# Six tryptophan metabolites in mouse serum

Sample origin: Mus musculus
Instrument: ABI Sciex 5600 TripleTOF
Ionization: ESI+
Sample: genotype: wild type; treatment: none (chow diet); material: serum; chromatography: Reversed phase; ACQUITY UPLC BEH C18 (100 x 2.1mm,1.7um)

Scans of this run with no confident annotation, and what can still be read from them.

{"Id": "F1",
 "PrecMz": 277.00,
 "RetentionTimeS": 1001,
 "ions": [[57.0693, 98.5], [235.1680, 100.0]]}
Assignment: Reads as inorganic or metal-containing ion. This scan alone may not settle the call.

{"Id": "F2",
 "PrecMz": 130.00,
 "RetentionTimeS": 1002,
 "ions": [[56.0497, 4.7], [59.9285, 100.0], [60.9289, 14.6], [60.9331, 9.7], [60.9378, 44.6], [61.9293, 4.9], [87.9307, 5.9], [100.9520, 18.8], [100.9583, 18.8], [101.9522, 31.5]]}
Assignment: Reads as inorganic or metal-containing ion.

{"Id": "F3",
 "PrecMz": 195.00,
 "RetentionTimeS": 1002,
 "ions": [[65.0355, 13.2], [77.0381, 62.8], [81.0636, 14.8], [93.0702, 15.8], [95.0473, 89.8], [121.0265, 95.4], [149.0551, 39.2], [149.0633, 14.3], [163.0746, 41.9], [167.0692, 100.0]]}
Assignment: No confident formula. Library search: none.

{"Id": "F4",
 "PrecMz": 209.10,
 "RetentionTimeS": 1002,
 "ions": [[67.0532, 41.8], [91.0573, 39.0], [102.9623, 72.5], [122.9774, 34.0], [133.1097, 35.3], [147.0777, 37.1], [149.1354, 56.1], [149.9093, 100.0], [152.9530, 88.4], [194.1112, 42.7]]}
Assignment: Reads as inorganic or metal-containing ion. This scan alone may not settle the call.

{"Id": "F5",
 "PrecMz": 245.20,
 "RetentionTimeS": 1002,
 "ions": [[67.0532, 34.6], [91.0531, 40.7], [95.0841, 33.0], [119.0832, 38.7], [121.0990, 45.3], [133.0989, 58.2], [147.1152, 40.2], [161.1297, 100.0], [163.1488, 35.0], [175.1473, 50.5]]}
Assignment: Reads as inorganic or metal-containing ion. This scan alone may not settle the call.

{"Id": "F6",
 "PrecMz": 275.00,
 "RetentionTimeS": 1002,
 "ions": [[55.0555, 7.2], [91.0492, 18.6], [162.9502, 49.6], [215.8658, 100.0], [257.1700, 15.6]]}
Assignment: Reads as inorganic or metal-containing ion. This scan alone may not settle the call.

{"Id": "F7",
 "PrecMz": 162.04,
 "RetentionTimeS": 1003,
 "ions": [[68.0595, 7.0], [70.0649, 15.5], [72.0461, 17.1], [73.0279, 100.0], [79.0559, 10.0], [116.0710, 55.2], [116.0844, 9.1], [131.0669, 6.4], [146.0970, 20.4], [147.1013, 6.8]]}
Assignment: No confident formula. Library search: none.

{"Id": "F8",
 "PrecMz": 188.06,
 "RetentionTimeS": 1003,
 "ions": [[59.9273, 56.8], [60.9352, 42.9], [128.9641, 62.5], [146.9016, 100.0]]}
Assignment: Reads as inorganic or metal-containing ion. This scan alone may not settle the call.

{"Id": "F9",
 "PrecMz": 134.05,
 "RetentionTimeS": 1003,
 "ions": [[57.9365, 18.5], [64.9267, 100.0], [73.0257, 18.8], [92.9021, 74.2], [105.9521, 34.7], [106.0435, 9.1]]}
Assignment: Reads as inorganic or metal-containing ion.

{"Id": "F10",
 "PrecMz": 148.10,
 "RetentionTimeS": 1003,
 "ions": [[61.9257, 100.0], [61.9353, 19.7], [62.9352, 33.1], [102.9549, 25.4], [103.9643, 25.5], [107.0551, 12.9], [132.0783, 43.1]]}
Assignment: Reads as inorganic or metal-containing ion.

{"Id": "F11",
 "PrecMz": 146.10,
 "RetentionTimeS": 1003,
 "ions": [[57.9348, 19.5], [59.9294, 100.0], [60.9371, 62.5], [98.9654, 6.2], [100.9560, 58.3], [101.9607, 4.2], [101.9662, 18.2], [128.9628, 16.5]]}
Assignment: Reads as inorganic or metal-containing ion.

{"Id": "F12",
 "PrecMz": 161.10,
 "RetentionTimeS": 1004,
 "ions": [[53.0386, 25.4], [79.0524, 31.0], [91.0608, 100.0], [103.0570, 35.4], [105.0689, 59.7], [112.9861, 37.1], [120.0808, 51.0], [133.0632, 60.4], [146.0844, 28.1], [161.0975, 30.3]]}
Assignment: No confident formula. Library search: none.

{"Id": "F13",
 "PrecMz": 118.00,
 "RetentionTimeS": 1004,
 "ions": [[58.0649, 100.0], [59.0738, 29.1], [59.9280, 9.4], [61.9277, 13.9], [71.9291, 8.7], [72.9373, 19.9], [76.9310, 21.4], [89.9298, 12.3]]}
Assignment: Reads as inorganic or metal-containing ion. This scan alone may not settle the call.

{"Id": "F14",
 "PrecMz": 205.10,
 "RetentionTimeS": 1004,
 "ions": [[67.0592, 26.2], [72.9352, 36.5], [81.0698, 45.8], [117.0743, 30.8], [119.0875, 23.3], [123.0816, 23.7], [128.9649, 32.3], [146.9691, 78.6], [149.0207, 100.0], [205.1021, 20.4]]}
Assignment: Fragments with one fitting formula: 81.0698 C6H9+. No confident formula. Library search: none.

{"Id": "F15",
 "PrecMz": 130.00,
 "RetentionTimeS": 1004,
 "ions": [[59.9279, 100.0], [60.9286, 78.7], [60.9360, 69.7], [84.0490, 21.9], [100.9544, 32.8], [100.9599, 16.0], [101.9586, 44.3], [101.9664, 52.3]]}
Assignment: Reads as inorganic or metal-containing ion.

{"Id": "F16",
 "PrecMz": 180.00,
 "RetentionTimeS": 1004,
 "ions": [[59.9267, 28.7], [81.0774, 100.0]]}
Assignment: Reads as inorganic or metal-containing ion. This scan alone may not settle the call.

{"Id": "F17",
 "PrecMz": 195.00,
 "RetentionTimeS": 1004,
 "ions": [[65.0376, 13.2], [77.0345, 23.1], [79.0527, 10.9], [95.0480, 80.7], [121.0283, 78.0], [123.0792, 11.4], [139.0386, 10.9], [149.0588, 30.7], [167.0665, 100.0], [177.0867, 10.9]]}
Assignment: No confident formula. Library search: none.

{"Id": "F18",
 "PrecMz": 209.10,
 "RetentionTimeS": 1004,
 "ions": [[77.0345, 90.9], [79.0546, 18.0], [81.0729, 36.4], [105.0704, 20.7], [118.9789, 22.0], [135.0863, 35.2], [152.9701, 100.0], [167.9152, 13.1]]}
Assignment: Reads as inorganic or metal-containing ion. This scan alone may not settle the call. The spectrum may be mixed.

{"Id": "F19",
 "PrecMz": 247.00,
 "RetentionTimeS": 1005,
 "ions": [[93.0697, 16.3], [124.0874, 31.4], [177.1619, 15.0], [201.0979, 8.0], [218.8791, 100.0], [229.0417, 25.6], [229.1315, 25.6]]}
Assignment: Reads as inorganic or metal-containing ion. This scan alone may not settle the call.

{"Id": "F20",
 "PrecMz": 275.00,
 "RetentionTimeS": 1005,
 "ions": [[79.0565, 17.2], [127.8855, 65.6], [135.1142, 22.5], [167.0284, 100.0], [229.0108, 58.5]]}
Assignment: Reads as inorganic or metal-containing ion. This scan alone may not settle the call.

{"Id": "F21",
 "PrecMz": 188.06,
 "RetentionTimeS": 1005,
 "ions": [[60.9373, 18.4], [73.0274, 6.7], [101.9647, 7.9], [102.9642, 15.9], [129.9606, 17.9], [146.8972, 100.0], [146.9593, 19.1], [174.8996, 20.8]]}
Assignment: Reads as inorganic or metal-containing ion. This scan alone may not settle the call.

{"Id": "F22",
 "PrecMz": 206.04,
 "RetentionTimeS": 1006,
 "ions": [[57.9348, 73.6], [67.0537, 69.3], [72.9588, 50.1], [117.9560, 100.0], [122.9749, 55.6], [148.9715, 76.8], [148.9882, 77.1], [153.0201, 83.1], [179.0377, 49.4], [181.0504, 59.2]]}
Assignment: No confident formula. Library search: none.

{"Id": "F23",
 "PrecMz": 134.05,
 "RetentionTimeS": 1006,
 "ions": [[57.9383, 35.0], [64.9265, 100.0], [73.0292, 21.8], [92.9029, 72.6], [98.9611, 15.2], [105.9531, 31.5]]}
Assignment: Reads as inorganic or metal-containing ion.

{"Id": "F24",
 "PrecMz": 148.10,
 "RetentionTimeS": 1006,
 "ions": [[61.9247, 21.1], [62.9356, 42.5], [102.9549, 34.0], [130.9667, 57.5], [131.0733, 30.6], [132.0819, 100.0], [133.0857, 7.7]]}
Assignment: Reads as inorganic or metal-containing ion. This scan alone may not settle the call.

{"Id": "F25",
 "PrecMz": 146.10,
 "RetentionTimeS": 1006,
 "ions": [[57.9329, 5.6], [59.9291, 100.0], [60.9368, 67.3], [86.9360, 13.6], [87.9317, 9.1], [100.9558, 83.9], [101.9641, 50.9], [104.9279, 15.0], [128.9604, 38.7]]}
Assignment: Reads as inorganic or metal-containing ion.

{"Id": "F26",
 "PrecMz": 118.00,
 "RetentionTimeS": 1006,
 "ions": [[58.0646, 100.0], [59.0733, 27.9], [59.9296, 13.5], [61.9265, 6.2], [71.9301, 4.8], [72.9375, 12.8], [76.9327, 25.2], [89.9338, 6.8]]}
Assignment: Reads as inorganic or metal-containing ion. This scan alone may not settle the call.

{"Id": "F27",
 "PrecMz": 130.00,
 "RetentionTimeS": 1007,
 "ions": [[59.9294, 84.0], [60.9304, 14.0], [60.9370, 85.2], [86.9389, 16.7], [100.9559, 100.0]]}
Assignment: Reads as inorganic or metal-containing ion. This scan alone may not settle the call.

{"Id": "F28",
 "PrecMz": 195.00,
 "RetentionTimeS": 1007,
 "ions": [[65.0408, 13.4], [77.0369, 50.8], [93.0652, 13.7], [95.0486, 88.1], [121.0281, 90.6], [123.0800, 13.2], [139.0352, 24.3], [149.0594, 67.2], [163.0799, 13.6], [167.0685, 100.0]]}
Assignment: Fragments with one fitting formula: 121.0281 C7H5O2+. No confident formula. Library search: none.

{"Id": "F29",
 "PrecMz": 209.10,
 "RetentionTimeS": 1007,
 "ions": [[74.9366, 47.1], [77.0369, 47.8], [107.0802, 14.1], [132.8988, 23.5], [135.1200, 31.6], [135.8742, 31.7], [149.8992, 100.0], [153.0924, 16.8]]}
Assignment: Reads as inorganic or metal-containing ion. This scan alone may not settle the call.

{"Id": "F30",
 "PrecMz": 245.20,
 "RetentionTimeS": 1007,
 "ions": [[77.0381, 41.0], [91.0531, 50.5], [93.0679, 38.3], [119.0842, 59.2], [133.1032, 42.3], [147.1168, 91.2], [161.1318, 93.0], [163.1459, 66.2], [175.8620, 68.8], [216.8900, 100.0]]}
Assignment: Reads as inorganic or metal-containing ion. This scan alone may not settle the call.

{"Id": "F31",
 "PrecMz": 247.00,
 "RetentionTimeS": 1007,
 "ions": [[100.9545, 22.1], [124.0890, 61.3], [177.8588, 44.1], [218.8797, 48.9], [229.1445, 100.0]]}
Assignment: Reads as inorganic or metal-containing ion. This scan alone may not settle the call.

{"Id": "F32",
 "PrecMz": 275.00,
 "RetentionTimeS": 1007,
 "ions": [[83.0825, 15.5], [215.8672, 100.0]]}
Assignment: Reads as inorganic or metal-containing ion. This scan alone may not settle the call.

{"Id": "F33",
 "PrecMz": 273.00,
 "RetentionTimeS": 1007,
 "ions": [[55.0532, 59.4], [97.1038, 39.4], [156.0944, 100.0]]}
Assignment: Reads as inorganic or metal-containing ion. This scan alone may not settle the call.

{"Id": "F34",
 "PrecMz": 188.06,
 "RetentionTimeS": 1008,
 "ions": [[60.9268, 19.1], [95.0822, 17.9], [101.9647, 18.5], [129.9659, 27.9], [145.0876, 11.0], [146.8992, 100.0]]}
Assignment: Reads as inorganic or metal-containing ion. This scan alone may not settle the call.
